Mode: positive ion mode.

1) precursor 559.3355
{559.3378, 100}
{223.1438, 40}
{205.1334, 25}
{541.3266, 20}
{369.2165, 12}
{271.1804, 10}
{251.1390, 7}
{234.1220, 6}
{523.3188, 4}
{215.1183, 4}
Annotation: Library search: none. Formula: undetermined. Retention time: 5.5 min.

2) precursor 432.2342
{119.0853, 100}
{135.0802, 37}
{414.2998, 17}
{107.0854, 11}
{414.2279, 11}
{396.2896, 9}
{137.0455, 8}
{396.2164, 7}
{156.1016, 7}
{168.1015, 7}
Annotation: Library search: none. Formula: undetermined. By mass alone: 156.1016 C8H14NO2+, 137.0455 C5H5N4O+, 135.0802 C9H11O+, 119.0853 C9H11+, 107.0854 C8H11+. Retention time: 5.5 min.

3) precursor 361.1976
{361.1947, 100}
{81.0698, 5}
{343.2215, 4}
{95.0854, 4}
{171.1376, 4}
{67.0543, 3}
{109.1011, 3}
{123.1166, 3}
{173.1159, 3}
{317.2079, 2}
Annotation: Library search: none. Formula: undetermined. Precursor loses CO2 to 317.2079. By mass alone: 171.1376 C10H19O2+, 123.1166 C9H15+, 109.1011 C8H13+, 95.0854 C7H11+, 81.0698 C6H9+, 67.0543 C5H7+. Retention time: 5.6 min.

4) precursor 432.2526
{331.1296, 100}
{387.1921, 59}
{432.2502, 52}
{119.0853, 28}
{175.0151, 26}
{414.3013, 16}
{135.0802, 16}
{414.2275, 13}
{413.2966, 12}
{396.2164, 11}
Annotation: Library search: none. Formula: undetermined. By mass alone: 135.0802 C9H11O+, 119.0853 C9H11+. Retention time: 5.7 min.

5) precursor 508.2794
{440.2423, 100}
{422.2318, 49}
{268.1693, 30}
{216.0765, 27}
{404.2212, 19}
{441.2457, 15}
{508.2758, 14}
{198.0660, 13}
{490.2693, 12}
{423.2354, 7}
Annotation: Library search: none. Tentative formulas, best first: C29H38N3O5+ (91% of fragment height). If right, neutral C29H37N3O5, [M+H]+. If C29H38N3O5+: peaks explained: 490.2693 C29H36N3O4+, 440.2423 C26H34NO5+, 422.2318 C26H32NO4+, 404.2212 C26H30NO3+, 268.1693 C18H22NO+, 216.0765 C11H10N3O2+, 198.0660 C11H8N3O+. Precursor loses H2O to 490.2693. Retention time: 5.7 min.

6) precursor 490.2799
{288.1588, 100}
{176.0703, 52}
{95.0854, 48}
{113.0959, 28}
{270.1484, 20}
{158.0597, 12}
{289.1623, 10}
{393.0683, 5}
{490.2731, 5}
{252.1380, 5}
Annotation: Tentative composition C27H40NO7+. (p = 0.76). Retention time: 5.7 min.
Fragment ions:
- 288.1588 C17H22NO3+
- 270.1484 C17H20NO2+
- 252.1380 C17H18NO+
- 176.0703 C10H10NO2+
- 158.0597 C10H8NO+
- 113.0959 C7H13O+
- 95.0854 C7H11+

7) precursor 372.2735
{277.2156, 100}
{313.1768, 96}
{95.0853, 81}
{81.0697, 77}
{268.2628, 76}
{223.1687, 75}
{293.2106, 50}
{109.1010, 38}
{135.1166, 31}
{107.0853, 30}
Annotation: Tentative composition C20H38NO5+. (p = 0.83). Retention time: 5.9 min.
Fragment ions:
- 293.2106 C18H29O3+ loss of C2H9NO2
- 277.2156 C18H29O2+ loss of C2H9NO3
- 268.2628 C17H34NO+
- 223.1687 C14H23O2+
- 135.1166 C10H15+
- 109.1010 C8H13+
- 107.0853 C8H11+
- 95.0853 C7H11+
- 81.0697 C6H9+

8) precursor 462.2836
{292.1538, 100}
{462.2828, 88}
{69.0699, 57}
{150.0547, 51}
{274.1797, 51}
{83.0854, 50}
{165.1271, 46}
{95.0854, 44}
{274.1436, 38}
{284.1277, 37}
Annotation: Tentative composition C26H40NO6+. (p = 0.59). Retention time: 6.0 min.
Ranked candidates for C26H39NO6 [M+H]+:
- epothilone H1, CC(=Cc1coc(C)n1)C1CC=CCCCC(C)C(O)C(C)C(=O)C(C)(C)C(O)CC(=O)O1 (0.31)
- something else (0.69)
Fragment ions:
- 462.2828 precursor
- 292.1538 C16H22NO4+
- 274.1797 C17H24NO2+
- 274.1436 C16H20NO3+
- 165.1271 C11H17O+
- 150.0547 C8H8NO2+
- 95.0854 C7H11+
- 83.0854 C6H11+
- 69.0699 C5H9+

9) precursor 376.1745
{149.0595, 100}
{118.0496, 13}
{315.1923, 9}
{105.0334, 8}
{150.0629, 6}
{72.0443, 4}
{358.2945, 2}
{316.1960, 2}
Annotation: [M+NH4]+ of C20H22O6, probably Triethylene glycol dibenzoate, O=C(OCCOCCOCCOC(=O)c1ccccc1)c1ccccc1. Class: Benzene and substituted derivatives. (p = 0.86). Retention time: 6.0 min.
Ranked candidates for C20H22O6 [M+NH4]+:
- Triethylene glycol dibenzoate, O=C(OCCOCCOCCOC(=O)c1ccccc1)c1ccccc1 (0.86)
- something else (0.14)
Fragment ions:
- 149.0595 C9H9O2+ (*CCOC(=O)c1ccccc1)
- 105.0334 C7H5O+ benzoyl

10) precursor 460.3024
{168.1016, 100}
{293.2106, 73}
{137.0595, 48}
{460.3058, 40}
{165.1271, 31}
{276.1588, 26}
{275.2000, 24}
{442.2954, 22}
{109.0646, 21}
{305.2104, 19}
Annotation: Tentative composition C27H42NO5+. (p = 0.76). Retention time: 6.1 min.
Fragment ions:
- 460.3058 precursor
- 442.2954 C27H40NO4+ loss of H2O
- 305.2104 C19H29O3+
- 293.2106 C18H29O3+
- 276.1588 C16H22NO3+
- 275.2000 C18H27O2+
- 168.1016 C9H14NO2+
- 165.1271 C11H17O+
- 137.0595 C8H9O2+
- 109.0646 C7H9O+

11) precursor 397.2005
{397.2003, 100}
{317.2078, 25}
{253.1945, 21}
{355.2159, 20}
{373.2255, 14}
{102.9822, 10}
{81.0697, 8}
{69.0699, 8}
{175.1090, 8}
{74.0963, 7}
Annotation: Tentative composition C24H29O5+. Another ion of the same compound would help confirm this. Retention time: 6.2 min.

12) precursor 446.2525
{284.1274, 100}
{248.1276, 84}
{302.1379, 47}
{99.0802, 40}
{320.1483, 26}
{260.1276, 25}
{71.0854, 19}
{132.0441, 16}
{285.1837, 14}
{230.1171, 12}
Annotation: C25H36NO6+; most likely C25H35NO6 as [M+H]+. No structure assigned. (p = 0.76). Retention time: 6.3 min.
Fragment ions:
- 320.1483 C17H22NO5+
- 302.1379 C17H20NO4+
- 285.1837 C19H25O2+
- 284.1274 C17H18NO3+
- 260.1276 C15H18NO3+
- 248.1276 C14H18NO3+
- 230.1171 C14H16NO2+
- 132.0441 C8H6NO+
- 99.0802 C6H11O+
- 71.0854 C5H11+

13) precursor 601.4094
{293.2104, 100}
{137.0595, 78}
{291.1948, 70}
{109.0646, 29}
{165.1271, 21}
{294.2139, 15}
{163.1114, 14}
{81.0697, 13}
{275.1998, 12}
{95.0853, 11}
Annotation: Tentative composition C36H57O7+. (p = 0.56). Retention time: 6.3 min.
Fragment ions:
- 293.2104 C18H29O3+
- 291.1948 C18H27O3+
- 275.1998 C18H27O2+
- 165.1271 C11H17O+
- 163.1114 C11H15O+
- 137.0595 C8H9O2+
- 109.0646 C7H9O+
- 95.0853 C7H11+
- 81.0697 C6H9+

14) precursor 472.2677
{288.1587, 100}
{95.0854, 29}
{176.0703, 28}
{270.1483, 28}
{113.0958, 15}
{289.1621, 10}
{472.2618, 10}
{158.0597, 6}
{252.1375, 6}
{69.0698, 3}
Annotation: Tentative composition C27H38NO6+. (p = 0.77). Retention time: 6.3 min.
Fragment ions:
- 288.1587 C17H22NO3+
- 270.1483 C17H20NO2+
- 252.1375 C17H18NO+
- 176.0703 C10H10NO2+
- 158.0597 C10H8NO+
- 113.0958 C7H13O+
- 95.0854 C7H11+

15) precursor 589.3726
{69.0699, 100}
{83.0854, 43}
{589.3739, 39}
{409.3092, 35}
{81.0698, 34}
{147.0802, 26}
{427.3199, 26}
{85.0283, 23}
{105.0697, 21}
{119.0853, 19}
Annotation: C34H53O8+; most likely C34H52O8 as [M+H]+. No structure assigned. (p = 0.84). Retention time: 6.4 min.
Ranked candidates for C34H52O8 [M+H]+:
- CC(C)C(C)C=CC(C)C1CCC2C34C=CC5(CC(OC6OC(CO)C(O)C(O)C6O)CCC5(C)C3=CCC12C)OO4 (0.11)
- something else (0.89)
Fragment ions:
- 589.3739 precursor
- 427.3199 C28H43O3+
- 409.3092 C28H41O2+
- 147.0802 C10H11O+
- 119.0853 C9H11+
- 105.0697 C8H9+
- 85.0283 C4H5O2+
- 83.0854 C6H11+
- 81.0698 C6H9+
- 69.0699 C5H9+

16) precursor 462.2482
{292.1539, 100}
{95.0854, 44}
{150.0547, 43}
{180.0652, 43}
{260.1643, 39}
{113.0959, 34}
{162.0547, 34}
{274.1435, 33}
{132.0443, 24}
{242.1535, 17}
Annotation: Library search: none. Tentative formulas, best first: C25H36NO7+ (97% of fragment height). If C25H36NO7+: peaks explained: 292.1539 C16H22NO4+, 274.1435 C16H20NO3+, 260.1643 C16H22NO2+, 242.1535 C16H20NO+, 180.0652 C9H10NO3+, 162.0547 C9H8NO2+, 150.0547 C8H8NO2+, 113.0959 C7H13O+, 95.0854 C7H11+. Retention time: 6.4 min.

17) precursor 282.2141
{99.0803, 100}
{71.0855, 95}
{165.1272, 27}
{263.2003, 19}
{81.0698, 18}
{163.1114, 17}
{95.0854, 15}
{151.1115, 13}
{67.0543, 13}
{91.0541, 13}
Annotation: Tentative composition C17H29O3+. What was isolated is the M+1 isotope of that ion. (p = 0.83). Retention time: 6.4 min.

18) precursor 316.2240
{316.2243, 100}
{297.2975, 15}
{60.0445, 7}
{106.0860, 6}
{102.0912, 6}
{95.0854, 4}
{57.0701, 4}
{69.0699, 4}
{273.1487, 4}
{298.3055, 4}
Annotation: Tentative composition C18H31NNaO2+. Another ion of the same compound would help confirm this. (p = 0.54). Retention time: 6.4 min.
Fragment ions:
- 316.2243 precursor
- 106.0860 C4H12NO2+
- 102.0912 C5H12NO+
- 95.0854 C7H11+
- 69.0699 C5H9+
- 60.0445 C2H6NO+
- 57.0701 C4H9+

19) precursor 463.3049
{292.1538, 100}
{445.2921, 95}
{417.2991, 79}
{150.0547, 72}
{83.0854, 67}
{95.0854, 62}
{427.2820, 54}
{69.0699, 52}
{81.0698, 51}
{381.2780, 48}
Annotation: The ion is C27H43O6+. (p = 0.99). Retention time: 6.5 min.
Fragment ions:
- 417.2991 C26H41O4+ loss of CH2O2
- 381.2780 C26H37O2+ loss of CH6O4
- 95.0854 C7H11+
- 83.0854 C6H11+
- 81.0698 C6H9+
- 69.0699 C5H9+

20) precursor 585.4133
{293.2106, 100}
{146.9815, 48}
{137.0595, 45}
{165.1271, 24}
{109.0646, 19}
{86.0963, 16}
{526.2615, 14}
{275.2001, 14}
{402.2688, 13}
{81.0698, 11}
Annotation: Possibly a dimer of the ion at 293.2106. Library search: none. Formula: undetermined. By mass alone: 165.1271 C11H17O+, 137.0595 C8H9O2+, 109.0646 C7H9O+, 86.0963 C5H12N+, 81.0698 C6H9+. Retention time: 6.5 min.

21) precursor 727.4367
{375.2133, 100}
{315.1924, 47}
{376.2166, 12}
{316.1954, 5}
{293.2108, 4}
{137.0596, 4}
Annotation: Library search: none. Tentative formulas, best first: C35H68O13P+ (97% of fragment height). Retention time: 6.5 min.

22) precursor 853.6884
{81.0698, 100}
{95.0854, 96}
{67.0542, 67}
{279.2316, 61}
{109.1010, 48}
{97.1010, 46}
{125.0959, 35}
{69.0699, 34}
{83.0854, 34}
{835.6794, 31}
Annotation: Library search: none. Formula: undetermined. Precursor loses H2O to 835.6794. By mass alone: 125.0959 C8H13O+, 109.1010 C8H13+, 97.1010 C7H13+, 95.0854 C7H11+, 83.0854 C6H11+, 81.0698 C6H9+, 69.0699 C5H9+, 67.0542 C5H7+. Retention time: 6.5 min.

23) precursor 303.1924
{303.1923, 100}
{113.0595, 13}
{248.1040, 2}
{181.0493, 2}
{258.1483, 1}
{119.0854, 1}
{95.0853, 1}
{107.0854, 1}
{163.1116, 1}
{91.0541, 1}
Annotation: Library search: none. Formula: undetermined. By mass alone: 163.1116 C11H15O+, 119.0854 C9H11+, 113.0595 C6H9O2+, 107.0854 C8H11+, 95.0853 C7H11+, 91.0541 C7H7+. Retention time: 6.6 min.

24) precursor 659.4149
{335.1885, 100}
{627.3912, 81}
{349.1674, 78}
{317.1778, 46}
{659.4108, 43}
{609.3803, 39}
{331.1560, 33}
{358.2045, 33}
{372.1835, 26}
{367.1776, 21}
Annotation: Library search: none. Tentative formulas, best first: C39H55N4O5+ (92% of fragment height). Retention time: 6.6 min.

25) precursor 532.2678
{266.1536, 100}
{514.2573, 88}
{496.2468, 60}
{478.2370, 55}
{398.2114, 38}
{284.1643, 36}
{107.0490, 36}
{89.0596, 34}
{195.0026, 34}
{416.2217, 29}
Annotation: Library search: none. Tentative formulas, best first: C24H42N3O8S+ (91% of fragment height). Precursor loses H2O to 514.2573, 2 H2O to 496.2468, 3 H2O to 478.2370. By mass alone: 107.0490 C7H7O+, 89.0596 C4H9O2+. Retention time: 6.6 min.

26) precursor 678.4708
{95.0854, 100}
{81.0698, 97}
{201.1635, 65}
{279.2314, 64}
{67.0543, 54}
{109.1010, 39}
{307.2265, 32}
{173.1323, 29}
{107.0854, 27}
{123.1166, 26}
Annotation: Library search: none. Tentative formulas, best first: C42H64NO6+ (92% of fragment height). If C42H64NO6+: main product ions: 307.2265 C19H31O3+, 279.2314 C18H31O2+, 201.1635 C15H21+, 173.1323 C13H17+, 123.1166 C9H15+, 109.1010 C8H13+, 107.0854 C8H11+, 95.0854 C7H11+, 81.0698 C6H9+, 67.0543 C5H7+. Retention time: 6.6 min.

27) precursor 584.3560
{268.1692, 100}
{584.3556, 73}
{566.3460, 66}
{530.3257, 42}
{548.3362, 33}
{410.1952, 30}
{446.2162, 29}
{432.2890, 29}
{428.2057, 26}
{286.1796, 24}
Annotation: Tentative composition C34H50NO7+. (p = 0.77). Retention time: 6.7 min.
Fragment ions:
- 584.3556 precursor
- 566.3460 C34H48NO6+ loss of H2O
- 548.3362 C34H46NO5+ loss of 2 H2O
- 530.3257 C34H44NO4+ loss of 3 H2O
- 446.2162 C24H32NO7+
- 432.2890 C29H38NO2+
- 428.2057 C24H30NO6+
- 410.1952 C24H28NO5+
- 286.1796 C18H24NO2+
- 268.1692 C18H22NO+

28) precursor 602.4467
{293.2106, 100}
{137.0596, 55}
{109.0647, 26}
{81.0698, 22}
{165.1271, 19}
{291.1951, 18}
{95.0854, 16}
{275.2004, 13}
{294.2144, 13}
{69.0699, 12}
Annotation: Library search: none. Formula: undetermined. By mass alone: 165.1271 C11H17O+, 137.0596 C8H9O2+, 109.0647 C7H9O+, 95.0854 C7H11+, 81.0698 C6H9+, 69.0699 C5H9+. Retention time: 6.7 min.

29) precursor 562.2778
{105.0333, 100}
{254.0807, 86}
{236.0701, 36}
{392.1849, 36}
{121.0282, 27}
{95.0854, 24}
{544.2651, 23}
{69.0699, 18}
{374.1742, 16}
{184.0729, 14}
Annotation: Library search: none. Tentative formulas, best first: C33H40NO7+ (95% of fragment height). If C33H40NO7+: assigned ions: 392.1849 C24H26NO4+, 374.1742 C24H24NO3+, 254.0807 C15H12NO3+, 236.0701 C15H10NO2+, 121.0282 C7H5O2+, 105.0333 C7H5O+, 95.0854 C7H11+, 69.0699 C5H9+. Retention time: 6.8 min.

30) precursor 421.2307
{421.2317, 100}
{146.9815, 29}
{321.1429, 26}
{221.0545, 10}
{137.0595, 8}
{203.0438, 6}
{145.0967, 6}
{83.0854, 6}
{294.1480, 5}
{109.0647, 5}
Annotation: Tentatively Tri(butoxyethyl)phosphate, CCCCOCCOP(=O)(OCCOCCCC)OCCOCCCC (C18H39O7P, [M+Na]+). (p = 0.58). Retention time: 6.8 min.
Ranked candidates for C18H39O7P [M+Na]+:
- Tri(butoxyethyl)phosphate, CCCCOCCOP(=O)(OCCOCCCC)OCCOCCCC (0.58)
- something else (0.42)
Fragment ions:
- 421.2317 precursor
- 321.1429 C12H27NaO6P+
- 221.0545 C6H15NaO5P+
- 203.0438 C6H13NaO4P+
- 146.9815 C2H5NaO4P+
- 137.0595 C8H9O2+
- 109.0647 C7H9O+
- 83.0854 C6H11+

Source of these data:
Sample origin: Alternaria
Instrument: Q Exactive
Study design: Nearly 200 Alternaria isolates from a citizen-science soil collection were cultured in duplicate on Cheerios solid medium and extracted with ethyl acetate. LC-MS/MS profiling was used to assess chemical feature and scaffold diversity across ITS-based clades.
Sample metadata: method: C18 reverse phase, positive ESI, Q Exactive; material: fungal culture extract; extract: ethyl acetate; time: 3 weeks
Project: Chemical and Genetic Fungal Diversity
Accession: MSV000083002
